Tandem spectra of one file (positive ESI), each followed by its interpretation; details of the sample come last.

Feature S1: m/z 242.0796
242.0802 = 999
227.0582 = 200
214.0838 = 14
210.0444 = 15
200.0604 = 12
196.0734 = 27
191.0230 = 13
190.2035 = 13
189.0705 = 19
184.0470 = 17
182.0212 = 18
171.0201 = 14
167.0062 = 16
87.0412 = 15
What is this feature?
Composition C14H12NO3+; not identified further. Eluted at 4.2 min.

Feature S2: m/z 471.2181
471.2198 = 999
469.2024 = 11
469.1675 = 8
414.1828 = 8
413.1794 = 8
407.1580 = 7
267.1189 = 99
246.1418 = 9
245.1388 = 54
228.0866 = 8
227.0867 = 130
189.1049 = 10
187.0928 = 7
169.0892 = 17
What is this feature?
Tentative composition C21H36NaO10+. Estimated probability 0.68. Eluted at 4.2 min.
Ranked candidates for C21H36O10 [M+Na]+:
  0.08 CC(O)COC(=O)CCCCC(=O)OCC(C)OC(=O)CCCCC(=O)OCC(C)O (in silico)
  0.04 CC(COC(=O)CCCCC(=O)OCCCO)OC(=O)CCCCC(=O)OCCCO (in silico)
  0.88 none of these
Fragment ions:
  187.0928 = C7H16NaO4+
  227.0867 = C9H16NaO5+
  471.2198 = precursor

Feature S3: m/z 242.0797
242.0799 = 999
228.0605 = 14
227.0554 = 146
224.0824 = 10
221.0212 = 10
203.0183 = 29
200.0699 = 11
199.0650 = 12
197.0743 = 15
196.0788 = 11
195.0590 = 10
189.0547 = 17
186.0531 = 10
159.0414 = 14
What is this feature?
Ion C14H12NO3+, likely [M+H]+ of C14H11NO3; structure open. Estimated probability 0.70. Eluted at 4.3 min.
Ranked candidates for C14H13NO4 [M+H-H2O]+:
  0.15 Skimmianine, COc1ccc2c(OC)c3ccoc3nc2c1OC
  0.03 Maculosidine, COc1cc(OC)c2nc3occc3c(OC)c2c1
  0.82 none of these
Fragment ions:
  186.0531 = C11H8NO2+
  200.0699 = C12H10NO2+
  227.0554 = C13H9NO3+•
  242.0799 = precursor

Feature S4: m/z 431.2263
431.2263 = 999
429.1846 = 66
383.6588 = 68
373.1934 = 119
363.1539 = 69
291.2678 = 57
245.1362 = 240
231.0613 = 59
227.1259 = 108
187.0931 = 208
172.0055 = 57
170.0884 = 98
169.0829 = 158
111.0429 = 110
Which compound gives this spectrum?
Tentative composition C21H35O9+. A better scan would help confirm this. Eluted at 4.3 min.

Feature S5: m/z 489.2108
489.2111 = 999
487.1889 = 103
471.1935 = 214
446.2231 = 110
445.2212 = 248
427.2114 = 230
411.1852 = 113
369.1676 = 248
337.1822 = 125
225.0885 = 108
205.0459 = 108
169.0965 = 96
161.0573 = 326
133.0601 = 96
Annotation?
Composition C26H33O9+; not identified further. A better scan would help confirm this. Eluted at 4.3 min.

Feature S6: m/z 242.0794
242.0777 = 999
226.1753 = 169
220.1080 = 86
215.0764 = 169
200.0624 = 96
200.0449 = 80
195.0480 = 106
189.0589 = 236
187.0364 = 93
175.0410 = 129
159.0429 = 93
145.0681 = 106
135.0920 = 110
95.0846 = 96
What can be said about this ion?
Tentative composition C14H12NO3+. A better scan would help confirm this. Eluted at 4.3 min.

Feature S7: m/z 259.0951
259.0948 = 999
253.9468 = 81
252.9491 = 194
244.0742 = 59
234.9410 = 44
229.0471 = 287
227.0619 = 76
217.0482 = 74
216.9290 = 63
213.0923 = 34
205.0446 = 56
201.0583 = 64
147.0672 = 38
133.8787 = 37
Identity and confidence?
Composition C15H15O4+; not identified further. Eluted at 4.3 min.

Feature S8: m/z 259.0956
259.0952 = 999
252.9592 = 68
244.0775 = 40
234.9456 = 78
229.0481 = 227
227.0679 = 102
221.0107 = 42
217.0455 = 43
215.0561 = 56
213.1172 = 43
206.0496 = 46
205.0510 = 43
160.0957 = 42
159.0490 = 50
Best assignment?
Ion C15H15O4+, likely [M+H]+ of C15H14O4; structure open. Eluted at 4.3 min.

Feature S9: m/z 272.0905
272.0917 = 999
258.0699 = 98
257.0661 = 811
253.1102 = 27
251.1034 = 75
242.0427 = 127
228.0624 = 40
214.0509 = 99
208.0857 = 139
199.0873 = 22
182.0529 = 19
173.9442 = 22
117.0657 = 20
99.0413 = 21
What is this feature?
Ion C15H14NO4+, likely [M+H]+ of C15H13NO4; structure open. A better scan would help confirm this. Estimated probability 0.74. Eluted at 4.3 min.
Fragment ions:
  228.0624 = C13H10NO3+
  242.0427 = C13H8NO4+
  257.0661 = C14H11NO4+•
  272.0917 = precursor

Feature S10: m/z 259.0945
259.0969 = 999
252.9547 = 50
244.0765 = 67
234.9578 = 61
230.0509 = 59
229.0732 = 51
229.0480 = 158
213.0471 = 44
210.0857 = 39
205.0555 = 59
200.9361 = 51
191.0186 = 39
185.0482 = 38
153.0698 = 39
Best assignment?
No annotation. Eluted at 4.3 min.

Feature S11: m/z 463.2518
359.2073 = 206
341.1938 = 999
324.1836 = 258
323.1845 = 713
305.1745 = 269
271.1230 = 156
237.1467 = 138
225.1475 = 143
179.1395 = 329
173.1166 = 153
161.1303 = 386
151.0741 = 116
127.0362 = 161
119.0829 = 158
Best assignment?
Unknown. Eluted at 4.4 min.

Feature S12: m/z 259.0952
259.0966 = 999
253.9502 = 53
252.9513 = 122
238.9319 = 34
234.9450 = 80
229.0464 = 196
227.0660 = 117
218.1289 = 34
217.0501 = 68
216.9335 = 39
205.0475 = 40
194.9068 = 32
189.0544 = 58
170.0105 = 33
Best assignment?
Ion C15H15O4+, likely [M+H]+ of C15H14O4; structure open. Eluted at 4.4 min.

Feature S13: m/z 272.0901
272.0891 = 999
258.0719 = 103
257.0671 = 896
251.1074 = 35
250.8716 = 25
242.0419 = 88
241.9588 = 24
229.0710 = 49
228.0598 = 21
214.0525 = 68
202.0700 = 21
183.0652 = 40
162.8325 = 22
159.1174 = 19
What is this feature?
Composition C15H14NO4+; not identified further. A better scan would help confirm this. Estimated probability 0.93. Eluted at 4.4 min.
Fragment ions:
  242.0419 = C13H8NO4+
  257.0671 = C14H11NO4+•
  272.0891 = precursor

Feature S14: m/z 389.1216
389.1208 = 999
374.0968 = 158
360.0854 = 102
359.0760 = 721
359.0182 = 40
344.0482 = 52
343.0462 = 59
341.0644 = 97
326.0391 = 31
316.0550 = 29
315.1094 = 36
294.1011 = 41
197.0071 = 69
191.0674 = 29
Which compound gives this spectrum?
Ion C20H21O8+, likely [M+H]+ of C20H20O8; structure open. Class: Flavonoids. Estimated probability 0.89. Eluted at 4.4 min.
Fragment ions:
  191.0674 = C11H11O3+
  197.0071 = C8H5O6+
  341.0644 = C18H13O7+
  359.0760 = C18H15O8+
  374.0968 = C19H18O8+•
  389.1208 = precursor

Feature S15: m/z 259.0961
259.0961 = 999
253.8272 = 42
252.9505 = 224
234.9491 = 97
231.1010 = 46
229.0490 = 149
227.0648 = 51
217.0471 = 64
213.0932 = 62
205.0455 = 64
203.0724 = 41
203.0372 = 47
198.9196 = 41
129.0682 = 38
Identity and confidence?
Tentative composition C15H15O4+. Eluted at 4.4 min.

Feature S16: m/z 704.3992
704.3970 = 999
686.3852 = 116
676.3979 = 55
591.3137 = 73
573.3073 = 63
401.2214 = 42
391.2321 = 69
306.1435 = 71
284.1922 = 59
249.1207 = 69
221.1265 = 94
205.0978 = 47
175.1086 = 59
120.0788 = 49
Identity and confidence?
Tentative composition C34H54N7O9+. A better scan would help confirm this. Estimated probability 0.69. Eluted at 4.4 min.
Fragment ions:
  120.0788 = C8H10N+
  175.1086 = C10H13N3+•
  221.1265 = C12H17N2O2+
  249.1207 = C13H17N2O3+
  284.1922 = C9H26N5O5+
  401.2214 = C14H33N4O9+
  676.3979 = C33H54N7O8+
  686.3852 = C34H52N7O8+
  704.3970 = precursor

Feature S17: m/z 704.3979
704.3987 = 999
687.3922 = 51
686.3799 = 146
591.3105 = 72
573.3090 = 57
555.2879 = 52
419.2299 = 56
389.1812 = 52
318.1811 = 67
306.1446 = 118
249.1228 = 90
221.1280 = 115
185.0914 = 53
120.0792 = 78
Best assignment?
No confident match or formula. Eluted at 4.5 min.

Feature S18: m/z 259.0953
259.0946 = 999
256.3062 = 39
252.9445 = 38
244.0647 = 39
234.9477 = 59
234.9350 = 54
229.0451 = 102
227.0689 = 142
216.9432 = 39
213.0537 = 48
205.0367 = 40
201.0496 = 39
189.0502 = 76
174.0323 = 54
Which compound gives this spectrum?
Composition C15H15O4+; not identified further. Eluted at 4.5 min.

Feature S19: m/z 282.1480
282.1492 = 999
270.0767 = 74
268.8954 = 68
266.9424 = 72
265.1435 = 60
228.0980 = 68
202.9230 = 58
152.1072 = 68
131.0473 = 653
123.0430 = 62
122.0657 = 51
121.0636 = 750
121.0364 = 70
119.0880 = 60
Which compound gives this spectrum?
Ranked ion formulas (unconfirmed): C18H20NO2+, score 0.80. The first would be C18H19NO2 as [M+H]+. Under C18H20NO2+: peaks explained: 131.0473 C9H7O+, 123.0430 C7H7O2+, 121.0636 C8H9O+. Eluted at 4.5 min.

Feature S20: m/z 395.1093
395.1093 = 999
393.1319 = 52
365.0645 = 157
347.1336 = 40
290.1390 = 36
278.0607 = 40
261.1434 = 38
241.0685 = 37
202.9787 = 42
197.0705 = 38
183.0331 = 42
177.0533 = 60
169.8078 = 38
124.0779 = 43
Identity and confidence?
Tentative composition C20H20NaO7+. A better scan would help confirm this. Eluted at 4.5 min.

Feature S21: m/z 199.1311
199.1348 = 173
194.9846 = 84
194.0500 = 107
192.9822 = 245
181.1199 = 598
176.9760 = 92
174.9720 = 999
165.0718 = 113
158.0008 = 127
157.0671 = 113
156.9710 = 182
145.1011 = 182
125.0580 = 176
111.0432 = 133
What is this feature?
Tentative composition C11H19O3+. A better scan would help confirm this. Some main peaks are unassigned, so the spectrum may be mixed. Eluted at 4.5 min.

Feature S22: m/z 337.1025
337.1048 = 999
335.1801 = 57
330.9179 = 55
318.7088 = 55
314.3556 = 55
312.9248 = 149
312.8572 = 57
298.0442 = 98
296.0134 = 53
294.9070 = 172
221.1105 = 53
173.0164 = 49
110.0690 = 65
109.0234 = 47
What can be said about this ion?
Tentative composition C18H18NaO5+. Another ion of the same compound would help confirm this. Eluted at 4.5 min.

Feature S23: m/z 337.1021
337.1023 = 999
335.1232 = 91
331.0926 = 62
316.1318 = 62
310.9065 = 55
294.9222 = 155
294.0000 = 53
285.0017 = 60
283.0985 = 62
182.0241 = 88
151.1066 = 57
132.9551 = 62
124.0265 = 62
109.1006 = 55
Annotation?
Tentative composition C18H18NaO5+. Eluted at 4.6 min.

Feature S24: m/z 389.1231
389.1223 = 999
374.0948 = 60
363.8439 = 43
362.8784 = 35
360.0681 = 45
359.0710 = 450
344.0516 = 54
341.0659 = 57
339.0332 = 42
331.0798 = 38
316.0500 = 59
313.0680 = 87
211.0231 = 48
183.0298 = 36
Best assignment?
Tentative composition C20H21O8+. Class: Flavonoids. Estimated probability 0.63. Eluted at 4.6 min.
Fragment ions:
  211.0231 = C9H7O6+
  313.0680 = C17H13O6+
  331.0798 = C17H15O7+
  359.0710 = C18H15O8+
  374.0948 = C19H18O8+•
  389.1223 = precursor

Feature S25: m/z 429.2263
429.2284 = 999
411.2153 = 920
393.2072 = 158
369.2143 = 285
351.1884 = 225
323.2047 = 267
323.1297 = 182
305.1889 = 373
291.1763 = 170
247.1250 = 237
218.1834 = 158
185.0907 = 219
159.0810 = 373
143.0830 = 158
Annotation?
Losses from the precursor: H2O to 411.2153. Eluted at 4.6 min.

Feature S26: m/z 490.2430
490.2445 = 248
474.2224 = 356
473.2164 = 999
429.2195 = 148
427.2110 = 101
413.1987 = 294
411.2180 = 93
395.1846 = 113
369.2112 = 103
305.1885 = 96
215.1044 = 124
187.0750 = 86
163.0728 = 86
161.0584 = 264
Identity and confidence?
Tentative composition C26H36NO8+. A better scan would help confirm this. Estimated probability 0.76. Eluted at 4.6 min.
Fragment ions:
  161.0584 = C10H9O2+
  187.0750 = C12H11O2+
  215.1044 = C14H15O2+
  305.1885 = C22H25O+
  369.2112 = C19H31NO6+•
  395.1846 = C24H27O5+
  413.1987 = C20H31NO8+•
  427.2110 = C25H31O6+
  473.2164 = C26H33O8+
  490.2445 = precursor

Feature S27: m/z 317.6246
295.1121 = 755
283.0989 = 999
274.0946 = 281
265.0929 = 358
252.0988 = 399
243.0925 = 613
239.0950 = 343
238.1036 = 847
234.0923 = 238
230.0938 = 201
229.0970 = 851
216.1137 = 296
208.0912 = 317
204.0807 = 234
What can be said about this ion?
Unassigned. Eluted at 4.6 min.

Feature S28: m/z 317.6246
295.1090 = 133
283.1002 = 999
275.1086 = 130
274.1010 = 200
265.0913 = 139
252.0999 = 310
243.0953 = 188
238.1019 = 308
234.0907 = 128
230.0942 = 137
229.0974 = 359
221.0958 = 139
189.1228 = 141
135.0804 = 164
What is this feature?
No annotation. Eluted at 4.7 min.

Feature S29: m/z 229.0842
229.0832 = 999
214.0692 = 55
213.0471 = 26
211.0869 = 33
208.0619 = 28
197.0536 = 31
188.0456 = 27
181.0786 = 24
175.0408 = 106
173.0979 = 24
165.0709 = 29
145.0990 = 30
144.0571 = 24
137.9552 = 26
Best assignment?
Tentative composition C14H13O3+. Eluted at 4.7 min.

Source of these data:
Source: Citrus sinensis
Instrument: maXis 4G
Study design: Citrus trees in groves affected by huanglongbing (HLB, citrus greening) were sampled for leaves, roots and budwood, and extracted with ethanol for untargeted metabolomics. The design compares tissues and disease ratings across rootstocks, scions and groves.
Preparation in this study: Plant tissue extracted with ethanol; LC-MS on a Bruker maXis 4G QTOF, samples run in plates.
Genotype: rootstock: Cleopatra Mandarin
Material: Roots
Strain: Temple
Hlb disease rating: 3.5
Data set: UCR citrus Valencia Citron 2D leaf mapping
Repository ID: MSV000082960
